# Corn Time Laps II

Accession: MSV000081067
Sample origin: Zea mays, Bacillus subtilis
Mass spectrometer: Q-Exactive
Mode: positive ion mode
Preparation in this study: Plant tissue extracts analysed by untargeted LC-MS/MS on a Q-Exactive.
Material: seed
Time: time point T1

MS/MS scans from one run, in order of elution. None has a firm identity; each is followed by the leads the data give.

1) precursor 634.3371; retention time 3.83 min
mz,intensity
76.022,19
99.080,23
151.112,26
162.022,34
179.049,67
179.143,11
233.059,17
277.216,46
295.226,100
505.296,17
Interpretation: Ion formula probably C29H52N3O10S+.
Candidates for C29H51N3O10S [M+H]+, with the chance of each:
CCCCCC(O)C(CC(=O)CCCCCCCCC(=O)OC)SCC(NC(=O)CCC(N)C(=O)O)C(=O)NCC(=O)O (in silico): 8%
CCCCCCC(=O)CC(SCC(NC(=O)CCC(N)C(=O)O)C(=O)NCC(=O)O)C(O)CCCCCCCC(=O)OC (in silico): 4%
something else: 88%
Peak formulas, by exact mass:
76.022 = C2H6NS+
99.080 = C6H11O+
151.112 = C10H15O+
162.022 = C5H8NO3S+
179.143 = C12H19O+
277.216 = C18H29O2+
295.226 = C18H31O3+
505.296 = C24H45N2O7S+

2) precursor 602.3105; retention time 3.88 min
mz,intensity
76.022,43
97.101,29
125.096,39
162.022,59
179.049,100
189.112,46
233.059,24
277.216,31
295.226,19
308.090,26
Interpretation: C28H48N3O9S+; most likely C28H47N3O9S as [M+H]+. No structure assigned. Class: Carboxylic acids and derivatives.
Candidates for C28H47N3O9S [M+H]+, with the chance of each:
CCCCCC(=O)CC(C=CCCCCCCCC(=O)O)SCC(NC(=O)CCC(N)C(=O)O)C(=O)NCC(=O)O (in silico): 6%
CCCCCC=CC(CC(=O)CCCCCCCC(=O)O)SCC(NC(=O)CCC(N)C(=O)O)C(=O)NCC(=O)O (in silico): 6%
something else: 88%
Peak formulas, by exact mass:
76.022 = C2H6NS+
97.101 = C7H13+
125.096 = C8H13O+
162.022 = C5H8NO3S+
189.112 = C9H17O4+
277.216 = C18H29O2+
295.226 = C18H31O3+

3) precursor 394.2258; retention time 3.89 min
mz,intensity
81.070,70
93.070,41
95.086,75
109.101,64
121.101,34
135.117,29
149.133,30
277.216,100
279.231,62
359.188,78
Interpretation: C18H36NO6S+; most likely C18H32O6S as [M+NH4]+. No structure assigned.
Peak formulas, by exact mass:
81.070 = C6H9+
93.070 = C7H9+
95.086 = C7H11+
109.101 = C8H13+
121.101 = C9H13+
135.117 = C10H15+
149.133 = C11H17+
359.188 = C18H31O5S+

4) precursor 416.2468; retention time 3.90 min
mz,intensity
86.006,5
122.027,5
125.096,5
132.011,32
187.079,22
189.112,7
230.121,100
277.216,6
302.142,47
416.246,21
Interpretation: Ion formula probably C21H38NO5S+. A better scan would help confirm this.
Candidates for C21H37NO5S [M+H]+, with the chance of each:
CCCCCC=CC(CC(=O)CCCCCCCC(=O)O)SCC(N)C(=O)O (in silico): 10%
something else: 90%
Peak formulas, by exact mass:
86.006 = C3H4NS+
122.027 = C3H8NO2S+
125.096 = C8H13O+
132.011 = C4H6NO2S+
187.079 = C9H15O2S+
189.112 = C9H17O4+
230.121 = C11H20NO2S+
277.216 = C18H29O2+
302.142 = C14H24NO4S+
416.246 = C21H38NO5S+ (precursor)

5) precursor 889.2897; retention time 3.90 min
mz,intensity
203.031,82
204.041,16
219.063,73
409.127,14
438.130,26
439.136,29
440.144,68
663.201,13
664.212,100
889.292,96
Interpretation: C44H50NaO18+; most likely C44H50O18 as [M+Na]+. No structure assigned.
Candidates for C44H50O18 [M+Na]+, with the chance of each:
COc1cc(C(=O)C(CO)Oc2c(OC)cc(C3OCC4C(c5cc(OC)c(OC(CO)C(=O)c6cc(OC)c(O)c(OC)c6)c(OC)c5)OCC34)cc2OC)cc(OC)c1O (in silico): 20%
something else: 80%
Peak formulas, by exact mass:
203.031 = C9H8NaO4+
219.063 = C10H12NaO4+
439.136 = C22H24NaO8+
440.144 = C22H25NaO8+•
889.292 = C44H50NaO18+ (precursor)

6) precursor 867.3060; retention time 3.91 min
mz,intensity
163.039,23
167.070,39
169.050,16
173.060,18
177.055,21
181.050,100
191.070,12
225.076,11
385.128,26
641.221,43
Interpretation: C44H51O18+; most likely C44H50O18 as [M+H]+. No structure assigned.
Candidates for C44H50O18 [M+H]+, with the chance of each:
COc1cc(C(=O)C(CO)Oc2c(OC)cc(C3OCC4C(c5cc(OC)c(OC(CO)C(=O)c6cc(OC)c(O)c(OC)c6)c(OC)c5)OCC34)cc2OC)cc(OC)c1O (in silico): 13%
something else: 87%
Peak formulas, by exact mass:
163.039 = C9H7O3+
167.070 = C9H11O3+
169.050 = C8H9O4+
173.060 = C11H9O2+
177.055 = C10H9O3+
181.050 = C9H9O4+
191.070 = C11H11O3+
225.076 = C11H13O5+
385.128 = C21H21O7+
641.221 = C33H37O13+

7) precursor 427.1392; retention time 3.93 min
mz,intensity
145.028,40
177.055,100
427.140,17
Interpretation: Ion formula probably C23H23O8+.
Candidates, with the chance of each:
Diferuloyl glycerol, COc1cc(C=CC(=O)OCC(O)COC(=O)C=Cc2ccc(O)c(OC)c2)ccc1O as [M+H-H2O]+: 24%
COc1cc(C=CC(=O)C(CC(=O)O)=C(O)C=Cc2ccc(O)c(OC)c2)ccc1O as [M+H]+: 5%
1,2-diferuloyl-glycerol, COc1cc(C=CC(=O)OCC(CO)OC(=O)C=Cc2ccc(O)c(OC)c2)ccc1O as [M+H-H2O]+: 4%
something else: 67%
Peak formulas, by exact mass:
145.028 = C9H5O2+
177.055 = C10H9O3+
427.140 = C23H23O8+ (precursor)

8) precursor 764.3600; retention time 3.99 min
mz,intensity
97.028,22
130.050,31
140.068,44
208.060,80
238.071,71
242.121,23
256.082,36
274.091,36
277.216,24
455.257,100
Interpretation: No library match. No confident formula. Low-mass fragments fit 130.050 C5H8NO3+, 97.028 C5H5O2+.

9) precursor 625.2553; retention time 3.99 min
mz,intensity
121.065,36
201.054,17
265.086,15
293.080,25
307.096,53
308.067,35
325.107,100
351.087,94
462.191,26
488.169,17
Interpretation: [M+H]+ of C36H36N2O8; probably Grossamide or its isomer, COc1cc(C2Oc3c(OC)cc(C=CC(=O)NCCc4ccc(O)cc4)cc3C2C(=O)NCCc2ccc(O)cc2)ccc1O or a near isomer.
Candidates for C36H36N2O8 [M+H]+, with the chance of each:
Grossamide or its isomer, COc1cc(C2Oc3c(OC)cc(C=CC(=O)NCCc4ccc(O)cc4)cc3C2C(=O)NCCc2ccc(O)cc2)ccc1O: 37%
COc1cc(C=C(C(=O)NCCc2ccc(O)cc2)C(=Cc2ccc(O)c(OC)c2)C(=O)NCCc2ccc(O)cc2)ccc1O: 5%
COc1cc(O)cc(C2Oc3c(OC)cc(C=CC(=O)NCCc4ccc(O)cc4)cc3C2C(=O)NCCc2ccc(O)cc2)c1: 3%
something else: 55%
Peak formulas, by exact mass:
121.065 = C8H9O+
201.054 = C12H9O3+
265.086 = C17H13O3+
293.080 = C18H13O4+
307.096 = C19H15O4+
308.067 = C18H12O5+•
325.107 = C19H17O5+
351.087 = C20H15O6+
462.191 = C27H28NO6+
488.169 = C28H26NO7+

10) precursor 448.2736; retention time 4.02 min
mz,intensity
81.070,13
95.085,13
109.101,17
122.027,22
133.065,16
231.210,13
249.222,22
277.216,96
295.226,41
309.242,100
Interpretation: Ion formula probably C22H42NO6S+.
Peak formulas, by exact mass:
81.070 = C6H9+
95.085 = C7H11+
109.101 = C8H13+
122.027 = C3H8NO2S+
133.065 = C9H9O+
231.210 = C17H27+
249.222 = C17H29O+
277.216 = C18H29O2+
295.226 = C18H31O3+
309.242 = C19H33O3+

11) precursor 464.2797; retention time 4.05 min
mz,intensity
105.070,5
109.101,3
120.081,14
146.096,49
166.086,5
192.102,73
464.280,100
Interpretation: Ion formula probably C29H38NO4+.
Candidates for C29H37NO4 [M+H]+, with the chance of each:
CC12CCC3c4ccc(OCCNC(Cc5ccccc5)C(=O)O)cc4CCC3C1CCC2O (in silico): 14%
something else: 86%
Peak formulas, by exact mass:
105.070 = C8H9+
109.101 = C8H13+
120.081 = C8H10N+
146.096 = C10H12N+
166.086 = C9H12NO2+
192.102 = C11H14NO2+
464.280 = C29H38NO4+ (precursor)

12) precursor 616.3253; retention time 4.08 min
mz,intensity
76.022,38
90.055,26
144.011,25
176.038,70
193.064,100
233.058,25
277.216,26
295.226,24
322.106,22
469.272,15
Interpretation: Ion formula probably C29H50N3O9S+. Another ion of the same compound would help confirm this.
Peak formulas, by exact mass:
76.022 = C2H6NS+
90.055 = C3H8NO2+
144.011 = C5H6NO2S+
176.038 = C6H10NO3S+
277.216 = C18H29O2+
469.272 = C24H41N2O5S+

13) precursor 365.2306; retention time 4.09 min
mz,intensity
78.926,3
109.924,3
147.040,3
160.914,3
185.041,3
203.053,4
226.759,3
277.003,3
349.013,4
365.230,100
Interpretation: Ion formula probably C19H34NaO5+. Another ion of the same compound would help confirm this.

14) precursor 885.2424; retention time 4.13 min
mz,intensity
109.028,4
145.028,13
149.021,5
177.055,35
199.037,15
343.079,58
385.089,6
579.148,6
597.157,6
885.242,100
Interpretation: Tentatively COc1cc(C=CC(=O)OCC2OC(COC(C)=O)(OC3OC(COC(C)=O)C(O)C(OC(C)=O)C3OC(C)=O)C(OC(=O)C=Cc3ccc(O)c(OC)c3)C2O)ccc1O or a related isomer (C40H46O21, [M+Na]+).
Candidates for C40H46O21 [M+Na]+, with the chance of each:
COc1cc(C=CC(=O)OCC2OC(COC(C)=O)(OC3OC(COC(C)=O)C(OC(C)=O)C(O)C3OC(C)=O)C(OC(=O)C=Cc3ccc(O)c(OC)c3)C2O)ccc1O: 30%
COc1cc(C=CC(=O)OCC2OC(COC(C)=O)(OC3OC(COC(C)=O)C(O)C(OC(C)=O)C3OC(C)=O)C(OC(=O)C=Cc3ccc(O)c(OC)c3)C2O)ccc1O: 19%
COc1cc(C=CC(=O)OCC2OC(COC(C)=O)(OC3OC(COC(C)=O)C(OC(C)=O)C(OC(C)=O)C3O)C(OC(=O)C=Cc3ccc(O)c(OC)c3)C2O)ccc1O: 12%
COc1cc(C=CC(=O)OCC2OC(CO)(OC3OC(COC(C)=O)C(OC(C)=O)C(OC(C)=O)C3OC(C)=O)C(OC(=O)C=Cc3ccc(O)c(OC)c3)C2O)ccc1O: 6%
something else: 33%
Peak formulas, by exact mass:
109.028 = C6H5O2+
145.028 = C9H5O2+
149.021 = C6H6NaO3+
177.055 = C10H9O3+
199.037 = C10H8NaO3+
343.079 = C16H16NaO7+
385.089 = C18H18NaO8+
597.157 = C28H30NaO13+
885.242 = C40H46NaO21+ (precursor)

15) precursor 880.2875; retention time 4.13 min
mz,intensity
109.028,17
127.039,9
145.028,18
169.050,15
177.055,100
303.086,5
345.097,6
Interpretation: Tentatively COc1cc(C=CC(=O)OCC2OC(COC(C)=O)(OC3OC(COC(C)=O)C(O)C(OC(C)=O)C3OC(C)=O)C(OC(=O)C=Cc3ccc(O)c(OC)c3)C2O)ccc1O or a related isomer (C40H46O21, [M+NH4]+).
Candidates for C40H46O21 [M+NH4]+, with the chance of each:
COc1cc(C=CC(=O)OCC2OC(COC(C)=O)(OC3OC(COC(C)=O)C(OC(C)=O)C(O)C3OC(C)=O)C(OC(=O)C=Cc3ccc(O)c(OC)c3)C2O)ccc1O: 30%
COc1cc(C=CC(=O)OCC2OC(COC(C)=O)(OC3OC(COC(C)=O)C(O)C(OC(C)=O)C3OC(C)=O)C(OC(=O)C=Cc3ccc(O)c(OC)c3)C2O)ccc1O: 19%
COc1cc(C=CC(=O)OCC2OC(COC(C)=O)(OC3OC(COC(C)=O)C(OC(C)=O)C(OC(C)=O)C3O)C(OC(=O)C=Cc3ccc(O)c(OC)c3)C2O)ccc1O: 9%
something else: 42%
Peak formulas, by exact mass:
109.028 = C6H5O2+
127.039 = C6H7O3+
145.028 = C9H5O2+
169.050 = C8H9O4+
177.055 = C10H9O3+
303.086 = C16H15O6+
345.097 = C18H17O7+

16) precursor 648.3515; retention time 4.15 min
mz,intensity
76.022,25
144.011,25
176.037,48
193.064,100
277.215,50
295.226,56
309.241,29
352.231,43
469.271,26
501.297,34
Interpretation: Ion formula probably C30H54N3O10S+.
Peak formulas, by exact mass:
76.022 = C2H6NS+
144.011 = C5H6NO2S+
176.037 = C6H10NO3S+
277.215 = C18H29O2+
295.226 = C18H31O3+
309.241 = C19H33O3+
352.231 = C20H34NO2S+

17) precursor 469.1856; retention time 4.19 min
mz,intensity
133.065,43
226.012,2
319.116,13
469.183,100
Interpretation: Ion formula probably C24H30NaO8+.
Peak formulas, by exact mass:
133.065 = C9H9O+
319.116 = C15H20NaO6+
469.183 = C24H30NaO8+ (precursor)

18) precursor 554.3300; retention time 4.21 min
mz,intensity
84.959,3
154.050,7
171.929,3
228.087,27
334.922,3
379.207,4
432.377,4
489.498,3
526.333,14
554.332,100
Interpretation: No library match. No confident formula. Mass differences fit CO to 526.333. Low-mass fragments fit 154.050 C7H8NO3+.

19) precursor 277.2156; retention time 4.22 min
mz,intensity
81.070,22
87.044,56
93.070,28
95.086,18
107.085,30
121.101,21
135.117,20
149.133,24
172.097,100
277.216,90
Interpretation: The ion is C18H29O2+.
Peak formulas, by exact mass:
81.070 = C6H9+
87.044 = C4H7O2+
93.070 = C7H9+
95.086 = C7H11+
107.085 = C8H11+
121.101 = C9H13+
135.117 = C10H15+
149.133 = C11H17+
277.216 = C18H29O2+ (precursor)

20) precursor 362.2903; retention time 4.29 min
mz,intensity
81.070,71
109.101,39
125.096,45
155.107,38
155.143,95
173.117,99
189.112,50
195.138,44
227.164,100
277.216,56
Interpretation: The ion is C19H40NO5+.
Peak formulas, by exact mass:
81.070 = C6H9+
109.101 = C8H13+
125.096 = C8H13O+
155.107 = C9H15O2+
155.143 = C10H19O+
173.117 = C9H17O3+
189.112 = C9H17O4+
195.138 = C12H19O2+
277.216 = C18H29O2+

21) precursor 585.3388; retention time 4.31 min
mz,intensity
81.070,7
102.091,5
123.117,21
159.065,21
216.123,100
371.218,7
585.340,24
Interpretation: Ion formula probably C29H49N2O10+.
Peak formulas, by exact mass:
81.070 = C6H9+
102.091 = C5H12NO+
123.117 = C9H15+
159.065 = C7H11O4+
216.123 = C10H18NO4+
371.218 = C18H31N2O6+
585.340 = C29H49N2O10+ (precursor)

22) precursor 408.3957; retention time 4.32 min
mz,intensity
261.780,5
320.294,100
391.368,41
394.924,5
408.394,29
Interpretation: C25H50N3O+; most likely C25H49N3O as [M+H]+. No structure assigned.
Candidates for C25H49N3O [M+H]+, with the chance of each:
CCCCCC=CCC=CCCCCCCCC(=O)NCCCN(C)CCCN: 26%
something else: 74%
Peak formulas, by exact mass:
320.294 = C21H38NO+
391.368 = C25H47N2O+
408.394 = C25H50N3O+ (precursor)

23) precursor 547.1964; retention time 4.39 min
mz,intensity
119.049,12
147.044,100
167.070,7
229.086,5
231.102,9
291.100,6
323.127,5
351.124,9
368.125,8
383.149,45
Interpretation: C31H31O9+; most likely C31H30O9 as [M+H]+. No structure assigned.
Peak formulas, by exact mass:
119.049 = C8H7O+
147.044 = C9H7O2+
167.070 = C9H11O3+
229.086 = C14H13O3+
231.102 = C14H15O3+
291.100 = C19H15O3+
323.127 = C20H19O4+
351.124 = C21H19O5+
383.149 = C22H23O6+

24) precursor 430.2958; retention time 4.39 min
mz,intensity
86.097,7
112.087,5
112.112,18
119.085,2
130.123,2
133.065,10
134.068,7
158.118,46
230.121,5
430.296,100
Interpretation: Ion formula probably C26H40NO4+.
Peak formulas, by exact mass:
86.097 = C5H12N+
112.112 = C7H14N+
119.085 = C9H11+
130.123 = C7H16NO+
133.065 = C9H9O+
158.118 = C8H16NO2+
430.296 = C26H40NO4+ (precursor)

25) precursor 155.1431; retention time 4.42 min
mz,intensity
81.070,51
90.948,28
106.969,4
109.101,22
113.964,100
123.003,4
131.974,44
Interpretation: C10H19O+; most likely C10H18O as [M+H]+. No structure assigned. Much of the strong signal is not assigned to this ion.

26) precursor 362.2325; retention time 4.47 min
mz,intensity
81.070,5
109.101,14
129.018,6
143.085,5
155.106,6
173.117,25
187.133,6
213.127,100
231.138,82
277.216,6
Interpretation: Ion formula probably C21H32NO4+.
Peak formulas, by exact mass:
81.070 = C6H9+
109.101 = C8H13+
129.018 = C5H5O4+
143.085 = C11H11+
155.106 = C9H15O2+
173.117 = C9H17O3+
187.133 = C10H19O3+
213.127 = C15H17O+
231.138 = C15H19O2+
277.216 = C18H29O2+

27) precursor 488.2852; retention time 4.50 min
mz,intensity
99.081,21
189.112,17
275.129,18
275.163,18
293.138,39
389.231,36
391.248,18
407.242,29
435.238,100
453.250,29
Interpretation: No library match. No confident formula. Mass differences fit H2O + NH3 to 453.250. Low-mass fragments fit 99.081 C6H11O+.

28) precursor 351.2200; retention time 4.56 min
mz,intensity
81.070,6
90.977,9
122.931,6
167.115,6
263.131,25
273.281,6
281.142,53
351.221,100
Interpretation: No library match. Candidate ion formulas, none certain: C20H32ClN2O+, score 0.16. Low-mass fragments fit 81.070 C6H9+.

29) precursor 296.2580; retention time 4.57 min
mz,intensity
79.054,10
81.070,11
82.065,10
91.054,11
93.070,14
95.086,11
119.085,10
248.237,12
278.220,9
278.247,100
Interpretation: C18H34NO2+; most likely C18H33NO2 as [M+H]+. No structure assigned.
Peak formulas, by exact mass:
79.054 = C6H7+
81.070 = C6H9+
82.065 = C5H8N+
91.054 = C7H7+
93.070 = C7H9+
95.086 = C7H11+
119.085 = C9H11+
248.237 = C17H30N+
278.247 = C18H32NO+

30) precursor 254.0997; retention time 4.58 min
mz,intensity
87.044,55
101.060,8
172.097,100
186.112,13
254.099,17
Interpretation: Tentatively 2-[acetyl(2-acetyloxyethyl)amino]ethyl acetate, CC(=O)OCCN(CCOC(C)=O)C(C)=O (C10H17NO5, [M+Na]+).
Candidates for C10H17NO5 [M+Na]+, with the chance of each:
2-[acetyl(2-acetyloxyethyl)amino]ethyl acetate, CC(=O)OCCN(CCOC(C)=O)C(C)=O: 65%
something else: 35%
Peak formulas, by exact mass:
87.044 = C4H7O2+
101.060 = C5H9O2+
172.097 = C8H14NO3+
186.112 = C9H16NO3+
254.099 = C10H17NNaO5+ (precursor)

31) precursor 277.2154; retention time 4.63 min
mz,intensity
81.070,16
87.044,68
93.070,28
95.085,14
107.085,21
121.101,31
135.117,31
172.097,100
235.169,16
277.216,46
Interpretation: Ion formula probably C18H29O2+. A better scan would help confirm this.
Peak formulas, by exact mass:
81.070 = C6H9+
87.044 = C4H7O2+
93.070 = C7H9+
95.085 = C7H11+
107.085 = C8H11+
121.101 = C9H13+
135.117 = C10H15+
235.169 = C15H23O2+
277.216 = C18H29O2+ (precursor)

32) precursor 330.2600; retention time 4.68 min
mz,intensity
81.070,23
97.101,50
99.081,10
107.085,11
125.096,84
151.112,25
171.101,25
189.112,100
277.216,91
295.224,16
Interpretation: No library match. No confident formula. Low-mass fragments fit 125.096 C8H13O+, 107.085 C8H11+, 99.081 C6H11O+, 97.101 C7H13+, 81.070 C6H9+.

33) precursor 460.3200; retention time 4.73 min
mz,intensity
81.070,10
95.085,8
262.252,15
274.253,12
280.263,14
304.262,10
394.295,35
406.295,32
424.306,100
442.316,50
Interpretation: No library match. No confident formula. Low-mass fragments fit 95.085 C7H11+, 81.070 C6H9+.

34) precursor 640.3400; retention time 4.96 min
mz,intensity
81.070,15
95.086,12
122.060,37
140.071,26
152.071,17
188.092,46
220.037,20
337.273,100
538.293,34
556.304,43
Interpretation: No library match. Candidate ion formulas, none certain: C36H51NO7P+, score 0.11. Low-mass fragments fit 152.071 C8H10NO2+, 140.071 C7H10NO2+, 95.086 C7H11+, 81.070 C6H9+.
